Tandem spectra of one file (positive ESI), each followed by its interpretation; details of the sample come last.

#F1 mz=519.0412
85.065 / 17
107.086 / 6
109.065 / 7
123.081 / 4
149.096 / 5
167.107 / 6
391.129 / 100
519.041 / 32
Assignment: Fragments with one fitting formula: 107.086 C8H11+, 85.065 C5H9O+. tR 6.2 min.

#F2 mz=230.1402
82.066 / 2 [C5H8N+]
107.061 / 2 [C6H7N2+]
121.973 / 1
124.087 / 10 [C6H10N3+]
130.123 / 5
141.925 / 1
148.087 / 4 [C8H10N3+ (loss of C4H6N2)]
149.083 / 2 [C7H9N4+ (loss of C5H7N)]
174.113 / 1
189.114 / 2 [C10H13N4+ (loss of C2H3N)]
212.237 / 1
230.140 / 100 [C12H16N5+ precursor]
Assignment: Tentative composition C12H16N5+. This ion alone may not settle the call. (p = 0.74). tR 6.3 min.

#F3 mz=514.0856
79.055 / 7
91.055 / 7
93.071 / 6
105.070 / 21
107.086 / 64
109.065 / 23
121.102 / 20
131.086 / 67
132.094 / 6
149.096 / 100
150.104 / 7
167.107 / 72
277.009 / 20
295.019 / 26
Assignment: Ranked ion formulas (unconfirmed): C20H20NO15+ (100% of fragment height). Fragments with one fitting formula: 131.086 C10H11+, 121.102 C9H13+, 107.086 C8H11+, 105.070 C8H9+, 93.071 C7H9+, 91.055 C7H7+, 79.055 C6H7+. tR 6.2 min.

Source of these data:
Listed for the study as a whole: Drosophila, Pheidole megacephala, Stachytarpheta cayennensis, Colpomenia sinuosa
Mass spectrometer: Q Exactive
Preparation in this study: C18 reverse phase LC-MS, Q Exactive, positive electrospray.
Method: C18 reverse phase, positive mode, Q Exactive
Extract: methanol (100%)
Material: seawater dissolved organic matter
Latitude and longitude as deposited: 21.64 N, 158.07 W
Project: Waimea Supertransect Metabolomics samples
